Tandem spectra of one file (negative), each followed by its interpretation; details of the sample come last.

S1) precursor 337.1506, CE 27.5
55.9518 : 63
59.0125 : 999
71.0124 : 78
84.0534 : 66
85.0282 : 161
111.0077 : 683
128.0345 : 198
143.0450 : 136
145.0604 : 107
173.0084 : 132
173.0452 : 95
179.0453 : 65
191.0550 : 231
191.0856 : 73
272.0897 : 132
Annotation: Ion formula probably C14H25O9-.

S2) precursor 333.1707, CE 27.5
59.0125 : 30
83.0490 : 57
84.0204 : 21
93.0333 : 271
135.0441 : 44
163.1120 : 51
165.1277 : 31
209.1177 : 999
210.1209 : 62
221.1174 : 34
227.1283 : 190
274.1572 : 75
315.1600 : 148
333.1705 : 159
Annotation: Ion formula probably C19H25O5-.

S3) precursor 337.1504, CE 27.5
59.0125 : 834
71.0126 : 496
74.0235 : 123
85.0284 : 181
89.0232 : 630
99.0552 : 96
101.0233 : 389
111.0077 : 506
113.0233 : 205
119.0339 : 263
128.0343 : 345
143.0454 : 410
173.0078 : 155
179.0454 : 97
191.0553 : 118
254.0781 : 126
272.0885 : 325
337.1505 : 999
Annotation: Ion formula probably C14H25O9-.

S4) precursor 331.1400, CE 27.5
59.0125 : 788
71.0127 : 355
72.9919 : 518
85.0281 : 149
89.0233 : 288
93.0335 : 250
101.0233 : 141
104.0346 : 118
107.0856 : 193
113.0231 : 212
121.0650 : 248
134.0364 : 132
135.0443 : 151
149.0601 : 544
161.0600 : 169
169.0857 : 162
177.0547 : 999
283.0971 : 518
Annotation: Ion formula probably C15H23O8-.

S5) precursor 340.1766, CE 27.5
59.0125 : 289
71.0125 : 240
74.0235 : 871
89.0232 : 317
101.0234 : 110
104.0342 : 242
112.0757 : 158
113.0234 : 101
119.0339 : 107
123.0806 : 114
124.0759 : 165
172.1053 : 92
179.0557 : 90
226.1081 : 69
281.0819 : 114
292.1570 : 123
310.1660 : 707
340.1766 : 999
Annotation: Ion formula probably C17H26NO6-.

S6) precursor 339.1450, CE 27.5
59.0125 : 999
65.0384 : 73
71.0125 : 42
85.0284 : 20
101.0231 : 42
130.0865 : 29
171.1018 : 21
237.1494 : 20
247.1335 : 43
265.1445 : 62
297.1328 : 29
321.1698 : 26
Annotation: Ion C17H23O7-, likely [M-H]- of C17H24O7; structure open.

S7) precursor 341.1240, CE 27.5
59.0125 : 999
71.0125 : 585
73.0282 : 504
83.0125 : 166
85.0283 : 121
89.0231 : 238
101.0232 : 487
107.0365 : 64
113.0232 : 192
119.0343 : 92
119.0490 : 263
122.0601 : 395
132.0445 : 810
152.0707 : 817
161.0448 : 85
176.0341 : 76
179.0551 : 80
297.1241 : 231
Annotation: Ion C16H21O8-, likely [M-H]- of C16H22O8; structure open.

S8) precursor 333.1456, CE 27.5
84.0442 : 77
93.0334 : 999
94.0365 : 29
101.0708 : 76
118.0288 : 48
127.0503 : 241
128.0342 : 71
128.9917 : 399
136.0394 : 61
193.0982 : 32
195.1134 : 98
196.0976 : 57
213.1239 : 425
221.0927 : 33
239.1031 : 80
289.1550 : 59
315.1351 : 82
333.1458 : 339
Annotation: Ion C17H21N2O5-, likely [M-H]- of C17H22N2O5; structure open.

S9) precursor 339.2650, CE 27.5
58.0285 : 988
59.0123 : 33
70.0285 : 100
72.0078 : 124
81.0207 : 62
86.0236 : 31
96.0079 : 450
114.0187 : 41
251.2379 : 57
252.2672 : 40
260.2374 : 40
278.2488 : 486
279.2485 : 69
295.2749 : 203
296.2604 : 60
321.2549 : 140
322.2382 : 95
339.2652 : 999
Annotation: Ion C19H35N2O3-, likely [M-H]- of C19H36N2O3; structure open.

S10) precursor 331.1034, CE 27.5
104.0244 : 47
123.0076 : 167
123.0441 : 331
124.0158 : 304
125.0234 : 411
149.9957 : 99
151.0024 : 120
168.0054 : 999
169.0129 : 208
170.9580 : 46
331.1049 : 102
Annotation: Ion formula C14H19O9-; adduct and structure open.

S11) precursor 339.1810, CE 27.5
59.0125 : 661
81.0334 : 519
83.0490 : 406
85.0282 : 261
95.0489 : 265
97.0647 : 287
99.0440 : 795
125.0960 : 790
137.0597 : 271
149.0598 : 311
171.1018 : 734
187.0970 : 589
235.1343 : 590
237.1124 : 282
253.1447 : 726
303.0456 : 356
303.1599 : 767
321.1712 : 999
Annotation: Neutral losses: H2O to 321.1712, 2 H2O to 303.1599.

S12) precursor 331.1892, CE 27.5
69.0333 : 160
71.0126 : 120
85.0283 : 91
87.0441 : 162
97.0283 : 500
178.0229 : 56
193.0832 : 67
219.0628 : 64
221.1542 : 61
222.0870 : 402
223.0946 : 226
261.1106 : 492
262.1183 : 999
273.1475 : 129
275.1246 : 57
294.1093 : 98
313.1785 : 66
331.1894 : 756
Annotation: Not annotated.

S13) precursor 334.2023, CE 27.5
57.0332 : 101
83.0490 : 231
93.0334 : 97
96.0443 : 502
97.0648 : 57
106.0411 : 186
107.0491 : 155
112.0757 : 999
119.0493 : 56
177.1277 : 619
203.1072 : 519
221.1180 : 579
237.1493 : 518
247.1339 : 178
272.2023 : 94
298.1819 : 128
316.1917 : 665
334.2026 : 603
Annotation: Neutral losses: H2O to 316.1917, 2 H2O to 298.1819. Fragments with one fitting formula: 106.0411 C5H4N3-.

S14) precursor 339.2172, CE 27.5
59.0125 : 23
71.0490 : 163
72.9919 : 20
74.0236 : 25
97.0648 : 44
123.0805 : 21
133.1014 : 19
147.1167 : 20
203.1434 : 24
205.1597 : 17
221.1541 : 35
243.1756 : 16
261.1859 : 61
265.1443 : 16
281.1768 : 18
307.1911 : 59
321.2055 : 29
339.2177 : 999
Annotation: Ion formula probably C19H31O5-.

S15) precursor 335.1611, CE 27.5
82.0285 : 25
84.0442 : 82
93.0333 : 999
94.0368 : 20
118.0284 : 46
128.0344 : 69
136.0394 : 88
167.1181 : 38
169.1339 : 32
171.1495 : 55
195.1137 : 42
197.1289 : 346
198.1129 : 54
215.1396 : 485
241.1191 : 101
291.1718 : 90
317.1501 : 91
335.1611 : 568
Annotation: Ion C17H23N2O5-, likely [M-H]- of C17H24N2O5; structure open.

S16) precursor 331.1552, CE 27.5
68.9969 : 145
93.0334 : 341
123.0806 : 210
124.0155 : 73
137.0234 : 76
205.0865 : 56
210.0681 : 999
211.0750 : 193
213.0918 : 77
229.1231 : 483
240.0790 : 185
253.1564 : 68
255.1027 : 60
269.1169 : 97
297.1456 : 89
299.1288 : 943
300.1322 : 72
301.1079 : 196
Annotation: Ion C19H23O5-, likely [M-H]- of C19H24O5; structure open.

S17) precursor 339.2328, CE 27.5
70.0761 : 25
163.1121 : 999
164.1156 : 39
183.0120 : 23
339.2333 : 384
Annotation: [M-H]- of C23H32O2; best candidate, uncertain: 2,2`-Methylenebis(6-tert-butyl-p-cresol), Cc1cc(Cc2cc(C)cc(C(C)(C)C)c2O)c(O)c(C(C)(C)C)c1.

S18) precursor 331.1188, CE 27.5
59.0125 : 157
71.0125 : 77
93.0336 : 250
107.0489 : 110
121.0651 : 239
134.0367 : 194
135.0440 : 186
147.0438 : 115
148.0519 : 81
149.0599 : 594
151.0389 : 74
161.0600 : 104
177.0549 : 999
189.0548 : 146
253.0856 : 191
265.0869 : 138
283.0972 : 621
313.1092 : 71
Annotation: Ion C18H19O6-, likely [M-H]- of C18H20O6; structure open.

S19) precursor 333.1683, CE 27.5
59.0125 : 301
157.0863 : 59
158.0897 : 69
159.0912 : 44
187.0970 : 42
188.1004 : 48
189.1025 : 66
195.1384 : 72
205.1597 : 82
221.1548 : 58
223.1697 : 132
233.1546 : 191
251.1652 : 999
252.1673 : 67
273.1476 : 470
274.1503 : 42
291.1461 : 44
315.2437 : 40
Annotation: Neutral losses: C2H4O2 to 273.1476.

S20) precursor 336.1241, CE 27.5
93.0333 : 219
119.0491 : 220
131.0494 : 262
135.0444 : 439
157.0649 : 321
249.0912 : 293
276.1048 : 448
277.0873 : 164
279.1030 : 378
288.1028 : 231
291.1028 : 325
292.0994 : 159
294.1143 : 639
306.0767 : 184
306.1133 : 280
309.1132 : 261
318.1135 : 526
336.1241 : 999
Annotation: Ion formula C20H18NO4-; adduct and structure open.

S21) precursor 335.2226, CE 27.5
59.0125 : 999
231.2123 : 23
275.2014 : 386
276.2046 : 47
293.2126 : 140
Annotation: Neutral losses: C2H2O to 293.2126, C2H4O2 to 275.2014.

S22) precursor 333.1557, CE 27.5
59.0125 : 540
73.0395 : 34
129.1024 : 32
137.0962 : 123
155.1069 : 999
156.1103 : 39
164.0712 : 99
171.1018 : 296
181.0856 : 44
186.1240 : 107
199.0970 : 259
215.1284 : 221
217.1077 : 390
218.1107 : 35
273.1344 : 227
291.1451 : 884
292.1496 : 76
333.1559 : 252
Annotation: Neutral losses: C2H2O to 291.1451, C2H4O2 to 273.1344.

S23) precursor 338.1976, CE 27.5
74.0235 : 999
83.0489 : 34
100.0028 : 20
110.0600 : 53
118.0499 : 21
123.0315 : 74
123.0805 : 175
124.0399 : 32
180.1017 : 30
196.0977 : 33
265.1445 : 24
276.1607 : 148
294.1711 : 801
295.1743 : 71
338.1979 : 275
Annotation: Ion C18H28NO5-, likely [M-H]- of C18H29NO5; structure open.

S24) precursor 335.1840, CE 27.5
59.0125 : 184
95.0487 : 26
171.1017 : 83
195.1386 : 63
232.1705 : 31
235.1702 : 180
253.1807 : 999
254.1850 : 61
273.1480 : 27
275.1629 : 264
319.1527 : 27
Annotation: Neutral losses: C2H4O2 to 275.1629.

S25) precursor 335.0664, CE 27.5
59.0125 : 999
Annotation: Formula candidates: C10H15N4O7S- (78% of fragment height).

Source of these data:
Study organism: Cucurbita moschata
Mass spectrometer: Q Exactive
Study: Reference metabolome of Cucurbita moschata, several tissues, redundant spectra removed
